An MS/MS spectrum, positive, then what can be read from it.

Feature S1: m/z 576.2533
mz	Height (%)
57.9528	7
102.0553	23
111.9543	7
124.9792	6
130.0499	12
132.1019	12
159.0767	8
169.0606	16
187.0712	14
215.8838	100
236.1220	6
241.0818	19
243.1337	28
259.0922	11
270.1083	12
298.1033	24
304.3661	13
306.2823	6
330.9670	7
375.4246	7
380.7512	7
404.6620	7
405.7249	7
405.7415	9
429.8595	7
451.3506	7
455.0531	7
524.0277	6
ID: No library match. No formula scored well. Fragments with one fitting formula: 169.0606 C7H9N2O3+, 159.0767 C6H11N2O3+, 130.0499 C5H8NO3+, 102.0553 C4H8NO2+. Retention time: 373 s.

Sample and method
Source: Euploea core
Instrument: Q Exactive
Study design: Untargeted metabolomics of a gut segment (midgut, MG1) from the butterfly Euploea core.
Title: Euploeacore ECMG1gutsegment untargeted mzxml
Repository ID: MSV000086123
